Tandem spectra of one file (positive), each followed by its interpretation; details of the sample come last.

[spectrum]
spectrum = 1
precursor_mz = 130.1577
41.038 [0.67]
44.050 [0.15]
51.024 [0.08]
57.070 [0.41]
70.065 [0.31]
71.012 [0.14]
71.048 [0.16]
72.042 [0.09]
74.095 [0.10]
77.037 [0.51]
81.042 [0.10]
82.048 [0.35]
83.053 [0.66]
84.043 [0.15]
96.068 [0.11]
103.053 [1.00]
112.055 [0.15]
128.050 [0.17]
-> Ion formula probably C8H20N+. Some main peaks are unassigned, so the spectrum may be mixed. Retention time: 2.3 min.

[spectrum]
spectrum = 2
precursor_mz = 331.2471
69.069 [0.29] (C5H9+)
71.085 [0.21] (C5H11+)
81.070 [0.25] (C6H9+)
85.100 [0.55] (C6H13+)
93.070 [0.23] (C7H9+)
95.083 [0.22] (C7H11+)
98.982 [0.32]
109.101 [0.25] (C8H13+)
113.095 [0.56] (C7H13O+)
121.099 [0.67] (C9H13+)
135.114 [0.44]
139.110 [0.62] (C9H15O+)
141.126 [0.34] (C9H17O+)
147.113 [0.22]
185.115 [0.35] (C10H17O3+)
272.084 [0.21]
277.221 [1.00]
295.232 [0.42]
-> Ion formula probably C18H35O5+. This scan alone may not settle the call. Confidence 0.81. Retention time: 2.0 min.

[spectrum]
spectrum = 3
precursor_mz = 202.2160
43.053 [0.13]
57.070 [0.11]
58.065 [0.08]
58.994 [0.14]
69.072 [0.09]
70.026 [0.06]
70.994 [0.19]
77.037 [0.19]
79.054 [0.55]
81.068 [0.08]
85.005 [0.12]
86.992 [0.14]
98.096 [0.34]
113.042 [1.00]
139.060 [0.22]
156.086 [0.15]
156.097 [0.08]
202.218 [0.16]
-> Low-mass fragments fit 58.065 C3H8N+, 57.070 C4H9+, 43.053 C3H7+. No confident formula. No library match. Retention time: 2.4 min.

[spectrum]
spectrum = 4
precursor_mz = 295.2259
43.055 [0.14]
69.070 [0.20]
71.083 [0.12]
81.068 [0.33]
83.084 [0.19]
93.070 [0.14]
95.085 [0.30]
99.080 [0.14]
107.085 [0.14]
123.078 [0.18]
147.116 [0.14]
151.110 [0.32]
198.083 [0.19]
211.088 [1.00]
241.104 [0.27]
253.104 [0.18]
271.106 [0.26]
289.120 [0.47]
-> Composition C18H31O3+; not identified further. Some main peaks are unassigned, so the spectrum may be mixed. Retention time: 1.6 min.

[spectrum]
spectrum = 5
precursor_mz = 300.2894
58.064 [0.05] (C3H8N+)
62.060 [0.04] (C2H8NO+)
70.065 [0.04] (C4H8N+)
113.061 [0.05]
114.089 [0.08] (C6H12NO+)
114.096 [0.03]
132.103 [0.28] (C6H14NO2+)
205.092 [0.04]
212.237 [0.77] (C14H30N+ loss of C4H8O2)
219.098 [0.08]
240.102 [0.06]
256.260 [0.05] (C16H34NO+ loss of C2H4O)
268.013 [0.18]
274.272 [0.30] (C16H36NO2+ loss of C2H2)
300.289 [1.00] (precursor)
-> Ion formula probably C18H38NO2+. Confidence 0.75. Retention time: 2.3 min.

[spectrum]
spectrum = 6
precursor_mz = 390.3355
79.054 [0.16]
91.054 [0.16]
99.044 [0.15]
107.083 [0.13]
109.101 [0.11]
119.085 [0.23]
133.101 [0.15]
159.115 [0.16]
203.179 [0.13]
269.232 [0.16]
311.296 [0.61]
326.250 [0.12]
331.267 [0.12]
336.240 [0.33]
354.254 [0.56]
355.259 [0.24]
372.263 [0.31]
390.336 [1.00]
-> Low-mass fragments fit 109.101 C8H13+. No confident formula. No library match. Retention time: 2.1 min.

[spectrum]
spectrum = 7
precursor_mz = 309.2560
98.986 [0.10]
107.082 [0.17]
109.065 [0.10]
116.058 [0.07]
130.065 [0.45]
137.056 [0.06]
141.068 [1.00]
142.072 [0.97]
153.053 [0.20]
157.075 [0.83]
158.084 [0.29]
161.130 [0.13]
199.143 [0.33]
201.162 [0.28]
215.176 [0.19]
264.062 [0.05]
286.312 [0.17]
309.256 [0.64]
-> Composition C23H33+; not identified further. Possibly formed in the source. Some main peaks are unassigned, so the spectrum may be mixed. Retention time: 2.0 min.

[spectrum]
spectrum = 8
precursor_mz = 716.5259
184.074 [0.23]
575.504 [1.00] (C37H67O4+)
716.527 [0.05] (precursor)
-> Ion formula probably C39H75NO8P+. Confidence 0.53. Retention time: 1.8 min.

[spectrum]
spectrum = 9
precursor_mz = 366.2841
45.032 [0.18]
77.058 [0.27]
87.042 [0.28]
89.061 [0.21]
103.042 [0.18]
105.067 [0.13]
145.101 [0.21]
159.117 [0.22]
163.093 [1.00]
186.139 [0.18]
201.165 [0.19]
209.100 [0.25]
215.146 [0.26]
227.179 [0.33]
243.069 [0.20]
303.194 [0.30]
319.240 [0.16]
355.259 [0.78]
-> Low-mass fragments fit 145.101 C11H13+, 89.061 C4H9O2+, 87.042 C4H7O2+, 77.058 C3H9O2+, 45.032 C2H5O+. No confident formula. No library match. Retention time: 2.0 min.

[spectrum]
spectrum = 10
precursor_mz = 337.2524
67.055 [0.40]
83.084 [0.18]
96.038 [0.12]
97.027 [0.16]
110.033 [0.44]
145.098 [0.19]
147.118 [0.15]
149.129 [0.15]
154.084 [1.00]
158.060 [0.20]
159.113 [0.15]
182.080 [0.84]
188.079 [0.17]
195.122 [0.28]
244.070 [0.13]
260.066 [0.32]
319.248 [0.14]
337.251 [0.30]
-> Ion formula probably C24H33O+. This ion alone may not settle the call. Some main peaks are unassigned, so the spectrum may be mixed. Retention time: 1.9 min.

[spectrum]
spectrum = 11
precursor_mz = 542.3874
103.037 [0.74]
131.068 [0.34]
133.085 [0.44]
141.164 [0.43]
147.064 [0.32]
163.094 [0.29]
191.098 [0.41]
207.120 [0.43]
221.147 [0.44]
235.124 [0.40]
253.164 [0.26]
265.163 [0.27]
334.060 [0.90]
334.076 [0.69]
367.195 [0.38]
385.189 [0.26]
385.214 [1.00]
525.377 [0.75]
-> Low-mass fragments fit 141.164 C10H21+, 103.037 C4H7O3+. No confident formula. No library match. Retention time: 2.3 min.

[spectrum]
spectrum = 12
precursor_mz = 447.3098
57.069 [0.09] (C4H9+)
71.085 [0.14] (C5H11+)
85.100 [0.17] (C6H13+)
97.063 [0.08] (C6H9O+)
149.023 [0.31] (C8H5O3+)
173.097 [0.08] (C12H13O+)
209.122 [0.09]
227.141 [0.09] (C16H19O+)
235.167 [0.09] (C15H23O2+)
267.179 [0.13]
273.220 [0.24] (C19H29O+)
281.194 [0.11]
295.211 [0.08]
365.290 [0.18]
393.283 [0.55]
411.290 [1.00] (C27H39O3+ loss of 2 H2O)
429.305 [0.12]
429.337 [0.11]
-> Ion formula probably C27H43O5+. Confidence 0.60. Retention time: 2.3 min.

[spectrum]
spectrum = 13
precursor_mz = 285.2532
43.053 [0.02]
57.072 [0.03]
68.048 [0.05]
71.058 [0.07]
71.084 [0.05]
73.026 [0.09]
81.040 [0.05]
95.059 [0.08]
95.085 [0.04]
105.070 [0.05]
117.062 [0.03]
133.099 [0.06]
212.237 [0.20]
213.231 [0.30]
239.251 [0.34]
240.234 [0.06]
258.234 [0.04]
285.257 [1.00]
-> Losses from the precursor: CH3NO to 240.234, CH2O2 to 239.251. Low-mass fragments fit 73.026 C3H5O2+, 71.084 C5H11+, 43.053 C3H7+. No confident formula. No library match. Retention time: 2.3 min.

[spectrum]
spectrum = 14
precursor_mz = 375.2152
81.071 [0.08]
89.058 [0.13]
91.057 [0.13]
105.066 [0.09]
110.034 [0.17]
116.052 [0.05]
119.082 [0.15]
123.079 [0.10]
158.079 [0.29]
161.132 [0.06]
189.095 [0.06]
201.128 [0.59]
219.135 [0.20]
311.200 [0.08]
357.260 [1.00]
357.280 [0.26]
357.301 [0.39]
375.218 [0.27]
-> Low-mass fragments fit 89.058 C4H9O2+, 81.071 C6H9+. No confident formula. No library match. Retention time: 2.0 min.

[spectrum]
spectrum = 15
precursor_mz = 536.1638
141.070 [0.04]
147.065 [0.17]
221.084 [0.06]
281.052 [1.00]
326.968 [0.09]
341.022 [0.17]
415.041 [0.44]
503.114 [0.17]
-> Reads as siloxane background ion. Confidence 0.95. Retention time: 1.9 min.

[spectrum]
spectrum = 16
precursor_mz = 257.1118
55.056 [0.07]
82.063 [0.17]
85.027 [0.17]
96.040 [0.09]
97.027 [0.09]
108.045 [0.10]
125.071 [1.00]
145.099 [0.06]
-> Losses from the precursor: C5H8O4 to 125.071. Formula candidates: C11H17N2O5+, score 0.65. If right, neutral C11H16N2O5, [M+H]+. Assuming C11H17N2O5+: peaks explained: 125.071 C6H9N2O+, 108.045 C6H6NO+, 97.027 C5H5O2+, 85.027 C4H5O2+, 82.063 C5H8N+, 55.056 C4H7+. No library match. Retention time: 2.3 min.

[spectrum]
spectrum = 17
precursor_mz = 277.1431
151.072 [0.37]
159.122 [0.32]
165.093 [0.49]
173.094 [0.27] (C12H13O+)
175.070 [0.67]
189.091 [0.31] (C12H13O2+ loss of C4H8O2)
189.132 [0.49]
199.111 [0.29] (C14H15O+ loss of C2H6O3)
202.097 [0.58]
203.107 [0.65] (C13H15O2+ loss of C3H6O2)
213.119 [0.30]
215.110 [0.33]
217.121 [0.67] (C14H17O2+ loss of C2H4O2)
223.111 [0.30] (C16H15O+ loss of 3 H2O)
226.099 [0.91]
231.143 [1.00]
244.108 [0.24]
259.135 [0.65]
-> Ion formula probably C16H21O4+. Confidence 0.90. Retention time: 2.0 min.

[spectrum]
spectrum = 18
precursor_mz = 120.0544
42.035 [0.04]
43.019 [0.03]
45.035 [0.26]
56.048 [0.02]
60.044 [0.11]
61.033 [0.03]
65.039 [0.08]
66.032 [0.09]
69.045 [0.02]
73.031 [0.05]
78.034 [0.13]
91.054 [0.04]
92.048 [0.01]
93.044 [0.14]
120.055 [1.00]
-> Losses from the precursor: HCN to 93.044. Low-mass fragments fit 69.045 C3H5N2+, 65.039 C5H5+, 56.048 C3H6N+, 45.035 C2H5O+, 43.019 C2H3O+, 42.035 C2H4N+. No confident formula. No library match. Retention time: 2.3 min.

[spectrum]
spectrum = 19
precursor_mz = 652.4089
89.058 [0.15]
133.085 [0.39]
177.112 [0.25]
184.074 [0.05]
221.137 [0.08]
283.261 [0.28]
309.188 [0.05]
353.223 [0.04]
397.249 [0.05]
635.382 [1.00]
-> Losses from the precursor: NH3 to 635.382. Low-mass fragments fit 89.058 C4H9O2+. Formula candidates: C34H58N3O9+, score 0.15. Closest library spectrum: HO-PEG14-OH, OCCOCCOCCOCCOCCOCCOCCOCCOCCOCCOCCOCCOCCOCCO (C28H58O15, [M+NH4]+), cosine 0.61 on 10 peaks; too weak to name it. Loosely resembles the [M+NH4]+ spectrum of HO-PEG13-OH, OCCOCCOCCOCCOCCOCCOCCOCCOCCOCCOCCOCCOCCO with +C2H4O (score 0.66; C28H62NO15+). Retention time: 2.1 min.

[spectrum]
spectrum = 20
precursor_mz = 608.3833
89.059 [0.33] (C4H9O2+ (*CCOCCO))
131.070 [0.04] (C6H11O3+)
133.085 [0.67] (C6H13O3+ (*CCOCCOCCO))
177.112 [0.34] (C8H17O4+ (*CCOCCOCCOCCO))
221.139 [0.10] (C10H21O5+ (*CCOCCOCCOCCOCCO))
265.167 [0.14]
309.195 [0.07]
335.069 [0.05]
353.221 [0.07]
503.317 [0.07]
547.332 [0.09] (C24H51O13+ (*OCCOCCOCCOCCOCCOCCOCCOCCOCCOCCOCCOCCO))
591.358 [1.00] (C26H55O14+ loss of NH3)
608.383 [0.18] (precursor)
-> Likely HO-PEG13-OH, OCCOCCOCCOCCOCCOCCOCCOCCOCCOCCOCCOCCOCCO (C26H54O14, [M+NH4]+). Likely class: Organooxygen compounds. Confidence 0.84. Retention time: 2.0 min.
Possible structures for C26H54O14 [M+NH4]+ (probability): HO-PEG13-OH, OCCOCCOCCOCCOCCOCCOCCOCCOCCOCCOCCOCCOCCO (0.84); other (0.16)

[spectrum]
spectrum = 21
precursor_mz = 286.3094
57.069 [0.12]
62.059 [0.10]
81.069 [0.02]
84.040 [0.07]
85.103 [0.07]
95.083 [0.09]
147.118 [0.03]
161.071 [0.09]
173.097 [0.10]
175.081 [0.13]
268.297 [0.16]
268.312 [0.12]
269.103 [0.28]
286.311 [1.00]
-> Losses from the precursor: H2O to 268.297. Low-mass fragments fit 62.059 C2H8NO+, 57.069 C4H9+. No confident formula. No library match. Retention time: 2.0 min.

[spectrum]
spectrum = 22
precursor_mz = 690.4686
184.073 [1.00]
281.050 [0.20]
283.049 [0.05] (C16H12O3P+)
417.041 [0.06]
505.120 [0.07]
-> Likely the lipid PS 30:0 (C36H70NO10P, [M+H-H2O]+). Confidence 0.81. Retention time: 2.0 min.

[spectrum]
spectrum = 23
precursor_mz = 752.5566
184.074 [0.33]
307.290 [0.04]
361.271 [0.60] (C23H37O3+)
363.283 [0.04]
364.261 [0.04]
387.286 [0.03] (C25H39O3+)
389.309 [0.15]
390.275 [0.12]
392.287 [0.21] (C20H43NO4P+)
484.294 [0.07]
609.509 [0.03]
609.547 [0.09]
611.535 [0.20] (C41H71O3+)
611.565 [0.05]
693.451 [0.04]
750.501 [0.07]
750.559 [0.18]
752.559 [1.00] (precursor)
-> Ion formula probably C43H79NO7P+. Likely class: Glycerophospholipids. Confidence 0.87. Retention time: 2.1 min.

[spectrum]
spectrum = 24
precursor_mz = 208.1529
56.049 [0.09] (C3H6N+)
59.052 [0.28]
70.065 [0.26] (C4H8N+)
72.081 [0.05] (C4H10N+)
74.060 [0.50] (C3H8NO+)
98.098 [0.24] (C6H12N+)
100.079 [0.25]
106.066 [0.38] (C7H8N+)
110.102 [0.06]
146.118 [1.00] (C7H16NO2+ loss of C2H6O2)
208.157 [0.35]
-> Ion formula probably C9H22NO4+. Confidence 0.76. Retention time: 2.0 min.

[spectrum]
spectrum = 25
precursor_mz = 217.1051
45.034 [0.19] (C2H5O+)
55.054 [0.04] (C4H7+)
77.040 [0.15]
83.047 [0.86]
87.042 [0.16]
111.042 [0.67]
119.081 [0.19]
127.071 [0.52]
130.064 [0.52]
155.070 [1.00]
157.076 [0.36]
-> Ion formula probably C9H14N4NaO+. Confidence 0.66. Retention time: 1.9 min.

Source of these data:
Preparation in this study: UPLC-QTOF-MS of vinegar, positive mode.
Study design: Metabolites in vinegar were profiled by UPLC-QTOF-MS.
Sample: run type: pooled QC; method: positive mode UPLC-QTOF
Study: Analysis of metabolites in vinegar using UPLC-Qtof-MS
Tags: vinegar
